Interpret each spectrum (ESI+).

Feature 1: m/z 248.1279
55.055 19 C4H7+
56.965 28
69.070 28 C5H9+
81.070 20 C6H9+
83.086 36 C6H11+
84.081 15 C5H10N+
85.065 16 C5H9O+
159.075 21
160.112 41 C11H14N+
184.969 42
202.123 49 C13H16NO+
206.118 32 C12H16NO2+
231.141 100
248.128 61 C14H18NO3+ precursor
-> Tentative composition C14H18NO3+. Eluted at 238 s.

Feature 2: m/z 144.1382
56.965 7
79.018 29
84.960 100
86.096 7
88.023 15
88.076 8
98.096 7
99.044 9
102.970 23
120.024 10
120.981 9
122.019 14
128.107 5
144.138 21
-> Tentative composition C8H18NO+. Much of the strong signal is not assigned to this ion. Eluted at 239 s.

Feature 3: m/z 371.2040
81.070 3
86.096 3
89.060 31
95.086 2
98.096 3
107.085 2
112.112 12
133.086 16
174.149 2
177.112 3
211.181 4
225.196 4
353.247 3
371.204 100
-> Tentative composition C22H28NO4+. The selected precursor is its M+1 isotope peak. Eluted at 241 s.

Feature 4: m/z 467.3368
71.049 18 C4H7O+
81.070 20 C6H9+
87.044 22 C4H7O2+
89.060 56
93.070 14 C7H9+
109.101 20 C8H13+
110.071 100
133.086 29
156.077 92
251.179 16 C19H23+
269.190 22
287.201 15
395.294 16 C27H39O2+
422.300 18
-> Ion C27H47O6+, likely [M+H]+ of C27H46O6; structure open. A better scan would help confirm this. Eluted at 242 s.

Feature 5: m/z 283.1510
57.070 8 C4H9+
67.054 8 C5H7+
69.070 10 C5H9+
71.049 10 C4H7O+
81.070 18 C6H9+
83.086 7 C6H11+
85.065 16 C5H9O+
89.060 99 C4H9O2+
95.085 10 C7H11+
123.117 10 C9H15+
133.086 38
141.127 24 C9H17O+
223.131 16 C11H20NaO3+
283.151 100 C13H24NaO5+ precursor
-> Tentative composition C13H24NaO5+. Eluted at 244 s.

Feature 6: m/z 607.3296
71.049 1 C4H7O+
73.029 1 C3H5O2+
73.065 1 C4H9O+
81.070 1 C6H9+
86.096 1
87.044 3 C4H7O2+
89.060 13 C4H9O2+
95.086 1 C7H11+
133.086 7
177.112 2 C8H17O4+
317.151 1
419.224 2
585.321 1
607.330 100 C29H51O13+ precursor
-> Tentative composition C29H51O13+. A better scan would help confirm this. Eluted at 245 s.
Ranked candidates for C29H50O13 [M+H]+: O=Cc1ccc(OCCOCCOCCOCCOCCOCCOCCOCCOCCOCCOCCO)cc1, p=0.15 | something else, p=0.85

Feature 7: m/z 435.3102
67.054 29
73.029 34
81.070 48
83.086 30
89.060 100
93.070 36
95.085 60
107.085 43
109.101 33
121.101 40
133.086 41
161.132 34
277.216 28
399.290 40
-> Losses from the precursor: 2 H2O to 399.290. By mass alone: 161.132 C12H17+, 121.101 C9H13+, 109.101 C8H13+, 107.085 C8H11+, 95.085 C7H11+, 93.070 C7H9+, 89.060 C4H9O2+, 83.086 C6H11+, 81.070 C6H9+, 73.029 C3H5O2+, 67.054 C5H7+. Eluted at 246 s.

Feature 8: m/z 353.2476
81.070 12 C6H9+
91.054 11 C7H7+
93.070 46 C7H9+
105.070 13 C8H9+
107.085 13 C8H11+
133.101 32
151.112 22 C10H15O+
233.115 18
243.138 15 C16H19O2+
293.135 100
294.138 10
307.241 18 C23H31+
335.237 9 C24H31O+
353.250 62 C24H33O2+ precursor
-> Ion C24H33O2+, likely [M+H-2H2O]+ of C24H36O4; structure open. Likely class: Steroids and steroid derivatives. A better scan would help confirm this. Eluted at 247 s.

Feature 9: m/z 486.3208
73.029 3 C3H5O2+
80.055 2
81.070 2 C6H9+
87.044 3 C4H7O2+
89.060 14
95.085 2 C7H11+
102.067 2
133.086 8
177.112 2
196.133 2 C11H18NO2+
208.133 2 C12H18NO2+
445.262 3
463.237 4
486.321 100 C29H44NO5+ precursor
-> Tentative composition C29H44NO5+. A better scan would help confirm this. Eluted at 248 s.

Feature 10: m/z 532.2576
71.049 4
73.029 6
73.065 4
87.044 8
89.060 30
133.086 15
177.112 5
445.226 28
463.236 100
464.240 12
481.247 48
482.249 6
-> Candidate ion formulas, none certain: C25H42NO9S+ (89% of fragment height). If C25H42NO9S+: fragment formulas: 463.236 C22H39O8S+, 445.226 C22H37O7S+, 177.112 C8H17O4+, 89.060 C4H9O2+, 87.044 C4H7O2+, 73.065 C4H9O+, 73.029 C3H5O2+, 71.049 C4H7O+. Eluted at 248 s.

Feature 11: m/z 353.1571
81.070 16 C6H9+
93.070 33 C7H9+
105.070 12 C8H9+
133.101 22
145.101 14 C11H13+
147.117 12 C11H15+
151.112 16 C10H15O+
197.132 14 C15H17+
233.115 13 C12H18NaO3+
243.138 32
293.135 68 C14H22NaO5+
307.241 32
335.237 19
353.157 100 C16H26NaO7+ precursor
-> Tentative composition C16H26NaO7+. Eluted at 249 s.

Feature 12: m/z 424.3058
145.101 26 C11H13+
243.138 30
307.241 22 C23H31+
324.240 21
335.236 26 C24H31O+
342.251 21
352.235 25
353.247 100 C24H33O2+
370.246 26
371.257 54 C24H35O3+
388.256 49
389.265 30
407.233 37
416.239 19
-> Tentatively 3-alpha-7-beta-12-keto, CC(CCC(=O)O)C1CCC2C3C(O)CC4CC(O)CCC4(C)C3CC(=O)C12C or a related isomer (C24H38O5, [M+NH4]+). Likely class: Steroids and steroid derivatives. Eluted at 249 s.
Ranked candidates for C24H38O5 [M+NH4]+: 3-alpha-7-beta-12-keto, CC(CCC(=O)O)C1CCC2C3C(O)CC4CC(O)CCC4(C)C3CC(=O)C12C, p=0.35 | 7-Ketodeoxycholic acid, CC(CCC(=O)O)C1CCC2C3C(=O)CC4CC(O)CCC4(C)C3CC(O)C12C, p=0.06 | CC(CCC(=O)O)C1CCC2C3C(=CC(O)C12C)C1(C)CCC(O)CC1CC3O, p=0.05 | something else, p=0.54

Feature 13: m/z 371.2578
81.070 17 C6H9+
89.060 100
95.085 16 C7H11+
107.086 15 C8H11+
133.086 49
145.101 27 C11H13+
147.117 19 C11H15+
197.132 15 C15H17+
243.138 18 C16H19O2+
307.241 20 C23H31+
325.252 19 C23H33O+
335.236 22 C24H31O+
353.247 70 C24H33O2+
371.255 33 C24H35O3+ precursor
-> Ion C24H35O3+, likely [M+H-2H2O]+ of C24H38O5; structure open. Likely class: Steroids and steroid derivatives. Eluted at 250 s.

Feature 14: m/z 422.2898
145.101 12 C11H13+
159.117 9 C12H15+
161.132 10 C12H17+
175.112 8 C12H15O+
229.159 12 C16H21O+
305.225 12 C23H29+
323.236 32 C23H31O+
333.221 14 C24H29O+
341.248 39 C23H33O2+
351.232 38 C24H31O2+
369.242 42 C24H33O3+
387.253 100 C24H35O4+
388.256 12
405.263 18 C24H37O5+
-> Tentatively 3a-7,12-diketo-cholanic-acid, CC(CCC(=O)O)C1CCC2C3C(=O)CC4CC(O)CCC4(C)C3CC(=O)C12C or a related isomer (C24H36O5, [M+NH4]+). Likely class: Steroids and steroid derivatives. Eluted at 250 s.
Ranked candidates for C24H36O5 [M+NH4]+: 3a-7,12-diketo-cholanic-acid, CC(CCC(=O)O)C1CCC2C3C(=O)CC4CC(O)CCC4(C)C3CC(=O)C12C, p=0.34 | 3alpha-Hydroxy-1,7-dioxo-5beta-cholan-24-oic Acid, CC(CCC(=O)O)C1CCC2C3C(=O)CC4CC(O)CC(=O)C4(C)C3CCC12C, p=0.05 | CC(CCC(=O)O)C1CCC2C3CC(=O)C4CC(=O)CCC4(C)C3CC(O)C12C, p=0.03 | something else, p=0.58

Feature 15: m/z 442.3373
57.034 7 C3H5O+
59.050 100 C3H7O+
117.091 36 C6H13O2+
175.133 12 C9H19O3+
233.174 4 C12H25O4+
-> Likely PPG (7), CC(O)COC(C)COC(C)COC(C)COC(C)COC(C)COC(C)CO (C21H44O8, [M+NH4]+). Likely class: Organooxygen compounds. Eluted at 251 s.
Ranked candidates for C21H44O8 [M+NH4]+: PPG (7), CC(O)COC(C)COC(C)COC(C)COC(C)COC(C)COC(C)CO, p=0.86 | CC(O)COCC(C)OCC(C)OCC(C)OCC(C)OCC(C)OCC(C)O, p=0.03 | something else, p=0.11

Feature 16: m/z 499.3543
67.055 5 C5H7+
73.029 11 C3H5O2+
87.044 4 C4H7O2+
89.060 27
109.101 7 C8H13+
115.075 4 C6H11O2+
133.086 14
199.133 100 C11H19O3+
200.136 20
499.353 33 C30H47N2O4+ precursor
-> Tentative composition C30H47N2O4+. A better scan would help confirm this. Eluted at 252 s.

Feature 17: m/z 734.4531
87.044 5 C4H7O2+
89.060 35 C4H9O2+
97.101 6 C7H13+
125.096 7 C8H13O+
133.086 19
177.112 4 C8H17O4+
215.128 100 C11H19O4+
216.131 5
259.154 17 C13H23O5+
303.179 10 C15H27O6+
347.207 4 C17H31O7+
-> Ion C33H68NO16+, likely [M+NH4]+ of C33H64O16; structure open. Eluted at 252 s.

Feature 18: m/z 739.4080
67.055 13 C5H7+
79.054 28 C6H7+
81.034 46 C5H5O+
81.070 19 C6H9+
83.049 23 C5H7O+
89.060 33 C4H9O2+
91.054 16 C7H7+
93.070 21 C7H9+
95.049 18 C6H7O+
95.085 14 C7H11+
105.070 16 C8H9+
131.086 21 C10H11+
133.086 17
739.409 100 C33H64NaO16+ precursor
-> Ion C33H64NaO16+, likely [M+Na]+ of C33H64O16; structure open. This ion alone may not settle the call. Eluted at 253 s.

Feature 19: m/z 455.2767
59.050 76 C3H7O+
81.070 9 C6H9+
89.060 22
95.086 9 C7H11+
103.075 13 C5H11O2+
117.091 9 C6H13O2+
131.070 100 C6H11O3+
133.086 12
147.117 7 C11H15+
199.133 29 C11H19O3+
229.143 8 C12H21O4+
253.194 7 C19H25+
255.210 8 C19H27+
455.275 55 C26H40NaO5+ precursor
-> Tentative composition C26H40NaO5+. This ion alone may not settle the call. Eluted at 253 s.

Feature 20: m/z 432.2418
71.086 13 C5H11+
89.060 31
99.080 13 C6H11O+
109.101 12 C8H13+
133.086 17
139.112 29 C9H15O+
146.027 41 C5H8NO2S+
151.112 23 C10H15O+
173.117 17 C9H17O3+
242.121 23 C12H20NO2S+
293.211 100 C18H29O3+
300.126 48 C14H22NO4S+
396.221 16 C21H34NO4S+
414.231 33 C21H36NO5S+
-> Ion C21H38NO6S+, likely [M+H]+ of C21H37NO6S; structure open. Eluted at 254 s.

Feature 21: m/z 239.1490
59.050 76 C3H7O+
89.060 76 C4H9O2+
105.033 100 C7H5O+
133.086 28
163.075 91
164.079 5
174.091 6
-> [M+H]+ of C10H22O6; best candidate, uncertain: pentaethylene glycol, OCCOCCOCCOCCOCCO. Eluted at 254 s.
Ranked candidates for C10H22O6 [M+H]+: pentaethylene glycol, OCCOCCOCCOCCOCCO, p=0.52 | something else, p=0.48

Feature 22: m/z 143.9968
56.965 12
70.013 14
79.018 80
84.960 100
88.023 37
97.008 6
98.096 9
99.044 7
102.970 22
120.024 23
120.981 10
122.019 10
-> Reads as inorganic or metal-containing ion. A better scan would help confirm this. Eluted at 254 s.

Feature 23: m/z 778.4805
79.054 7 C6H7+
81.034 9 C5H5O+
81.070 5 C6H9+
83.049 5 C5H7O+
87.044 7 C4H7O2+
89.060 40 C4H9O2+
97.101 7 C7H13+
125.096 9 C8H13O+
133.086 21
177.112 5 C8H17O4+
215.128 100 C11H19O4+
216.131 5
259.154 16 C13H23O5+
303.180 12 C15H27O6+
-> Ion C35H72NO17+, likely [M+NH4]+ of C35H68O17; structure open. Eluted at 255 s.
Ranked candidates for C35H68O17 [M+NH4]+: O=C(O)CCCCCCCC(=O)OCCOCCOCCOCCOCCOCCOCCOCCOCCOCCOCCOCCOCCO (in silico), p=0.22 | something else, p=0.78

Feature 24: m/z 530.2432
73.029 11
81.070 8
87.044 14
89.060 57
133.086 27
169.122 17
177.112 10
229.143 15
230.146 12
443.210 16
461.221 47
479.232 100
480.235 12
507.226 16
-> Tentative composition C22H36N5O10+. The call may need more than this one scan. Eluted at 256 s.

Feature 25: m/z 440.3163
57.034 2 C3H5O+
59.050 16 C3H7O+
69.070 1 C5H9+
81.070 1 C6H9+
89.060 2
95.085 1 C7H11+
97.065 3 C6H9O+
109.101 1 C8H13+
115.075 13 C6H11O2+
117.091 5 C6H13O2+
133.086 1
162.127 1 C11H16N+
175.133 1 C9H19O3+
440.316 100 C28H42NO3+ precursor
-> Tentative composition C28H42NO3+. Eluted at 257 s.

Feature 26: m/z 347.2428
67.055 12 C5H7+
81.070 23 C6H9+
93.070 23 C7H9+
95.085 22 C7H11+
107.085 14 C8H11+
109.101 17 C8H13+
121.101 19 C9H13+
133.101 21
147.117 11 C11H15+
151.112 13 C10H15O+
153.091 13 C9H13O2+
257.190 13 C18H25O+
275.200 71 C18H27O2+
293.210 100 C18H29O3+
-> Ion C18H35O6+, likely [M+H]+ of C18H34O6; structure open. Likely class: Fatty Acyls. Eluted at 257 s.
Ranked candidates for C18H34O6 [M+H]+: Phloionic acid, O=C(O)CCCCCCCC(O)C(O)CCCCCCCC(=O)O, p=0.30 | something else, p=0.70

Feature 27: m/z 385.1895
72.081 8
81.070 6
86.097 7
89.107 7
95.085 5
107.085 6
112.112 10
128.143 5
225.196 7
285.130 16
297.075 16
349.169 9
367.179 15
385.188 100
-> Losses from the precursor: H2O to 367.179, 2 H2O to 349.169. By mass alone: 128.143 C8H18N+, 112.112 C7H14N+, 107.085 C8H11+, 95.085 C7H11+, 89.107 C4H13N2+, 86.097 C5H12N+, 81.070 C6H9+, 72.081 C4H10N+. Eluted at 258 s.

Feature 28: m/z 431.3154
81.070 30 C6H9+
89.060 98
95.086 42 C7H11+
100.021 28
107.086 37 C8H11+
109.101 63 C8H13+
119.085 42 C9H11+
127.112 45 C8H15O+
133.086 43
146.027 100
175.148 39 C13H19+
395.295 65 C27H39O2+
413.308 68
431.317 42 C27H43O4+ precursor
-> Tentative composition C27H43O4+. Eluted at 259 s.

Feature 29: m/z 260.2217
56.050 3 C3H6N+
56.965 3
57.070 5 C4H9+
74.060 15 C3H8NO+
81.070 7 C6H9+
83.086 4 C6H11+
88.076 41 C4H10NO+
102.055 4 C4H8NO2+
120.066 7 C4H10NO3+
123.117 5 C9H15+
214.217 40 C13H28NO+
238.103 4
242.211 5 C14H28NO2+
260.222 100 C14H30NO3+ precursor
-> Ion C14H30NO3+, likely [M+H]+ of C14H29NO3; structure open. Likely class: Carboxylic acids and derivatives. Eluted at 259 s.
Ranked candidates for C14H29NO3 [M+H]+: CCCCCCCCCCN(CCO)CC(=O)O (in silico), p=0.07 | CCCCCCCCCCNC(C(=O)O)C(C)O, p=0.04 | something else, p=0.89

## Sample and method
Source: Homo sapiens
Acquired on: Q Exactive
Study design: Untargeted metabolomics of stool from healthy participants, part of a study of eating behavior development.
Run details: extract: ethanol-water (9:1); method: C18 RP-UHPLC, Q Exactive, positive mode; clinical group: healthy; material: stool
Title: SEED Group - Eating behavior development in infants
